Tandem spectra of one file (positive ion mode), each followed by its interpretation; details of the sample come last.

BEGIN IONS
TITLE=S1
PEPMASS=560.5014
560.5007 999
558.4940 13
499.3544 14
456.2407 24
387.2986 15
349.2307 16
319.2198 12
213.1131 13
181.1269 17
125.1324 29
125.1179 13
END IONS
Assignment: The ion is C34H67NNaO3+. This ion alone may not settle the call. Retention 751 s.

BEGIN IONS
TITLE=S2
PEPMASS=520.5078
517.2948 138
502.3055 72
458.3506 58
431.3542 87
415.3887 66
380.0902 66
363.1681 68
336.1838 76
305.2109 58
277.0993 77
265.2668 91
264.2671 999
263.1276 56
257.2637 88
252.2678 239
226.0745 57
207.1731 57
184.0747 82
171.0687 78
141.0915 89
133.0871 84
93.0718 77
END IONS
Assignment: The ion is C34H66NO2+. Retention 749 s.

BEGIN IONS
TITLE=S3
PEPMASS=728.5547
725.5607 54
682.4886 81
669.4478 51
589.5618 52
587.5444 55 C39H71O3+
585.5203 96
545.4546 95
390.2722 105
340.2922 107
339.2903 445 C21H39O3+
338.2804 101
337.2722 199
314.2778 47
307.2953 51
279.2695 65 C19H35O+
263.2564 56
184.0747 999
164.0084 100
146.9837 160 C4H4O4P+
133.1023 60 C10H13+
111.1194 48
95.0848 46
END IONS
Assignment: Likely the lipid PE O-36:3 (C41H78NO7P, [M+H]+). A better scan would help confirm this. Retention 709 s.

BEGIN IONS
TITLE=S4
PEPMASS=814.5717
814.5713 151 C46H82NNaO7P+ (precursor)
811.6141 92
758.5040 69
757.5163 63 C43H75NaO7P+ loss of C3H7N
755.4955 226
753.5228 66 C44H75NaO6P+ loss of C2H7NO
751.5291 94
631.5150 61
605.5562 87
504.3393 62
405.2128 57
339.2955 65
338.2693 70
277.1791 66 C15H26NaO3+
208.0005 190
186.0769 56 C8H12NO4+
185.2028 67
185.0753 81
184.0759 999
164.0085 67 C2H8NNaO4P+
147.9831 61
146.9812 269
END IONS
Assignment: Best ion formula, uncertain: C46H82NNaO7P+. Class: Glycerophospholipids. This ion alone may not settle the call. Retention 714 s.

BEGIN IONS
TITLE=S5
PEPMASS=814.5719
814.5659 128
811.5836 48
810.6108 45
773.5598 57
772.4802 43
757.5168 58 C45H74O7P+ loss of C3H7N
756.5510 112 C46H77O6P+•
756.5037 75
755.5031 133 C45H72O7P+ loss of C3H9N
698.4593 49 C41H65NO6P+
673.5066 64
627.5295 44
609.5094 67
474.3900 48
421.2733 42
339.2761 44
305.2834 45 C21H37O+
235.1489 52 C18H19+
186.0791 55
184.0734 999
146.9815 137
137.1397 57
END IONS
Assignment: Best ion formula, uncertain: C48H81NO7P+. A better scan would help confirm this. Retention 728 s.

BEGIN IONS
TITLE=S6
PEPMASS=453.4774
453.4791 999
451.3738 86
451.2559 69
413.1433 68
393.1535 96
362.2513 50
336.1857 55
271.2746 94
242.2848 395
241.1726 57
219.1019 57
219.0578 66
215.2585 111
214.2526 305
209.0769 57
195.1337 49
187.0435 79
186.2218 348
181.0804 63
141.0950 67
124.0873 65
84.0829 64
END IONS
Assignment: Best ion formula, uncertain: C29H61N2O+. Retention 746 s.

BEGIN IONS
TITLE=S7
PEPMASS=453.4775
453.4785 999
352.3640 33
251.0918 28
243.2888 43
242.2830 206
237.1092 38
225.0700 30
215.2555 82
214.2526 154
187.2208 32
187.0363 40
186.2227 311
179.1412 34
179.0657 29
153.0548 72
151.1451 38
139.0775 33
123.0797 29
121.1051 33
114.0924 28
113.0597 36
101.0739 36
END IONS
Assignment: Best ion formula, uncertain: C29H61N2O+. Retention 747 s.

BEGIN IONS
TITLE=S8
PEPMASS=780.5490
780.5487 422 C42H80NNaO8P+ (precursor)
724.5084 71
723.4926 188 C39H73NaO8P+ loss of C3H7N
722.4786 119 C38H70NNaO8P+ loss of C4H10
721.4754 227
600.4992 37
599.5007 196 C37H68NaO4+
598.4857 116
597.4835 378
578.5181 29
577.5228 78 C37H69O4+
576.4987 39
575.5008 148 C35H68NaO4+
465.2381 24
184.0738 999
164.9952 35
146.9831 470 C2H5NaO4P+
86.0984 31
END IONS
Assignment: Best ion formula, uncertain: C42H80NNaO8P+. Class: Glycerophospholipids. Retention 713 s.

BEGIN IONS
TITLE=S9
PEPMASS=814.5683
814.5642 155
811.5977 56
757.5177 56 C45H74O7P+ loss of C3H7N
755.4801 79
754.5173 53 C45H73NO6P+ loss of C3H8O
671.6164 54
631.5020 65
628.5287 98
627.5267 95
606.5533 54
389.3824 64
363.3297 60
338.2762 131
253.1572 75 C11H26O4P+
208.0209 56
206.8892 52
185.0738 258
184.1063 56
184.0741 999
146.9833 230
113.0751 63
86.0986 71
END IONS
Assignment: A weak lead: PC O-40:8;O, C48H82NO8P, [M+H-H2O]+. A better scan would help confirm this. Retention 734 s.

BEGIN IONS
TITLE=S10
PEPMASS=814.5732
814.5793 179 C48H81NO7P+ (precursor)
812.6235 57
811.5873 50
810.5897 48
759.5634 61
759.5233 51
758.5718 49
757.5094 63
756.4969 81
755.4930 203
754.5248 40
633.5172 46
631.4957 51
605.5463 82
597.4791 45
337.2743 57 C21H37O3+
185.0765 47
184.0730 999
146.9808 88
115.0776 42
86.1006 45
81.0316 39
END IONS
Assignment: A weak lead: PC O-40:8;O, C48H82NO8P, [M+H-H2O]+. Retention 696 s.

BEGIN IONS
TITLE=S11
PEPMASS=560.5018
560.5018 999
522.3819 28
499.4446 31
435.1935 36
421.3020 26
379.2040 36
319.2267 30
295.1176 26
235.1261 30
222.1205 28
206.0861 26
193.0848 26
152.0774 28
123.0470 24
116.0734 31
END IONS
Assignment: The ion is C34H67NNaO3+. This ion alone may not settle the call. Retention 748 s.

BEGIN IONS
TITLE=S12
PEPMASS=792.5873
792.5883 149 C46H83NO7P+ (precursor)
789.5534 38
788.6264 30
788.5458 51
780.5787 27
737.5488 30
735.5334 105 C43H76O7P+ loss of C3H7N
734.5111 53 C42H73NO7P+ loss of C4H10
733.5089 70
723.4969 35
611.5309 47
590.5543 46 C38H72NO3+
589.5546 85 C39H73O3+
504.3349 31
195.0066 56 C5H8O6P+
184.0750 999
164.0092 63
159.1163 27
146.9826 107
143.0124 27
123.1190 28
80.9770 35
END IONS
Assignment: Likely formula C46H82NO7P ([M+H]+, ion C46H83NO7P+). Class: Glycerophospholipids. Retention 746 s.

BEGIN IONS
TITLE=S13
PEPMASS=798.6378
796.6226 90
796.5180 108
795.5535 55
794.6116 56
756.4974 38
754.4816 61
753.4971 63
738.5384 42
737.5422 47
737.4973 37
736.5193 62
735.5334 88
625.5139 35
592.5663 39
537.5272 41 C35H69O3+
508.3839 35
362.2159 36
314.0150 34
185.0786 159
184.0732 999
164.0109 50 C4H7NO4P+
146.9820 50
END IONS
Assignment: Likely the lipid PC O-38:3 (C46H88NO7P, [M+H]+). Retention 742 s.

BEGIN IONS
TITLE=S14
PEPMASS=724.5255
724.5168 214
722.5950 58
722.5204 89
682.4907 76
681.4821 356
679.4687 107 C39H68O7P+ loss of C2H7N
669.4529 69
586.5261 66
585.5219 74
584.5018 67
561.5171 66
542.4883 120
390.2755 82
339.2875 93
337.2745 248 C21H37O3+
279.2668 135
185.0758 105
184.0744 999
164.0105 197 C4H7NO4P+
146.9816 155
121.1029 63
120.9696 118 C2H2O4P+
END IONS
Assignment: The ion is C41H75NO7P+. Class: Glycerophospholipids. A better scan would help confirm this. Retention 716 s.

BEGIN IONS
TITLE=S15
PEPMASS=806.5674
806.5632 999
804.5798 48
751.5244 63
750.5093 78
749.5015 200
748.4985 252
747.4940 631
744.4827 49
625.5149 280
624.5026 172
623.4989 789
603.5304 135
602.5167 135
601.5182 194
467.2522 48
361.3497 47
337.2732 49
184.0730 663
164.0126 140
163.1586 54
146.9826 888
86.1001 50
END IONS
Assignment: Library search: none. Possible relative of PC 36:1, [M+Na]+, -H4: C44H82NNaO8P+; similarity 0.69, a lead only. No confident formula. Retention 695 s.

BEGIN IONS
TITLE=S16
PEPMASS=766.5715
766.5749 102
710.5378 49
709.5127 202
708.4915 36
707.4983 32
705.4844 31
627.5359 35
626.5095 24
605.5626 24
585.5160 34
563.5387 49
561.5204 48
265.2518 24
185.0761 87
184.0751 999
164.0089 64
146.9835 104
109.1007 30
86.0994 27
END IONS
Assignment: The ion is C44H81NO7P+. Retention 741 s.

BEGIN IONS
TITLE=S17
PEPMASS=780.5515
780.5497 379 C42H80NNaO8P+ (precursor)
724.4850 66
723.4933 228 C39H73NaO8P+ loss of C3H7N
722.4752 141 C38H70NNaO8P+ loss of C4H10
721.4799 267 C39H71NaO8P+ loss of C3H9N
600.5057 98
599.5038 276
598.4839 197
597.4835 377
577.5136 90
576.5024 61 C36H66NO4+
575.5015 94 C35H68NaO4+
465.2274 25
389.3058 34
361.2692 29
239.2390 32
185.0771 39
184.0741 999
164.9935 49 C2H7NaO5P+
164.0064 22
146.9837 576 C4H4O4P+
86.0975 26
END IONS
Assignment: Best ion formula, uncertain: C42H80NNaO8P+. Class: Glycerophospholipids. Retention 745 s.

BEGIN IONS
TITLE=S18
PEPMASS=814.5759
812.0745 46
811.6181 69
811.5698 39
759.5383 44
758.5154 55 C44H73NO7P+ loss of C4H8
757.5042 109 C44H72NO7P+•
756.5607 55
756.5121 117 C45H73O7P+•
755.4977 157
752.5496 53
751.5136 49
699.5775 36
632.5173 48 C39H71NO3P+
508.3809 34
444.3311 40
305.1831 39
186.0777 87
185.0809 60 C9H13O4+
184.1222 36
184.0743 999
146.9849 177 C4H4O4P+
125.0011 39
END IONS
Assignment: Best ion formula, uncertain: C48H81NO7P+. Class: Glycerophospholipids. A better scan would help confirm this. Retention 699 s.

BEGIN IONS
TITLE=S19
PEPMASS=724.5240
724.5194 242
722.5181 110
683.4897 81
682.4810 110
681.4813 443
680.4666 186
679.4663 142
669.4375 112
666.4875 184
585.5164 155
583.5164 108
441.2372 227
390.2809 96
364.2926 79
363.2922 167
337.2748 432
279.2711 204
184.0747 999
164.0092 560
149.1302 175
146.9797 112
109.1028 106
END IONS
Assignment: The ion is C41H75NO7P+. A better scan would help confirm this. Retention 748 s.

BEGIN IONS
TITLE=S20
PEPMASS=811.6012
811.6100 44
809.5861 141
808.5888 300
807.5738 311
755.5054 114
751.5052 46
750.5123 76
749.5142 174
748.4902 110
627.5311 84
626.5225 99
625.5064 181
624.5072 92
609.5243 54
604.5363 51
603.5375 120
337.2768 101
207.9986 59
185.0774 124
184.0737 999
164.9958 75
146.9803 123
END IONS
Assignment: Best ion formula, uncertain: C46H85NO8P+. What was isolated is the M+1 isotope of that ion. Retention 700 s.

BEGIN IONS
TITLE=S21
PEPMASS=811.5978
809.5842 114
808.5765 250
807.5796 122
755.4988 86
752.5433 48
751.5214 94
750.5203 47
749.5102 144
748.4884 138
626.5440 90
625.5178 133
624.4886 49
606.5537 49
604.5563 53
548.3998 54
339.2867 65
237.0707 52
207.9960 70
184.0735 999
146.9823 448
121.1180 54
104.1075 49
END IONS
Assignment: Best ion formula, uncertain: C46H85NO8P+. What was isolated is the M+1 isotope of that ion. Retention 735 s.

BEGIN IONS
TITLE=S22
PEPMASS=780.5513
780.5496 256
724.4961 52
723.4944 285 C39H73NaO8P+ loss of C3H7N
722.4821 133
721.4709 180
601.5104 28
600.5065 32
599.4960 196
598.4895 118
597.4853 356
578.5292 40
577.5184 115
576.5081 39
575.5011 112 C35H68NaO4+
389.3047 34
185.0733 24
184.1062 43
184.0742 999
164.9951 33
164.0133 37
146.9831 576 C2H5NaO4P+
86.0996 50
END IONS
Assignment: Best ion formula, uncertain: C42H80NNaO8P+. Class: Glycerophospholipids. Retention 744 s.

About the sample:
Organism: Homo sapiens
Mass spectrometer: maXis
Preparation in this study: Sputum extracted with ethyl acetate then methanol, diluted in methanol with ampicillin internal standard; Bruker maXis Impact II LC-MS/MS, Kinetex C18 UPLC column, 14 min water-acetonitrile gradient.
Material: sputum
Extract: ethyl acetate and methanol
Clinical group: cystic fibrosis
Method: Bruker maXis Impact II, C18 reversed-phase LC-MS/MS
Study: Longitudinal CF Sputum Samples
Keywords: Cystic Fibrosis
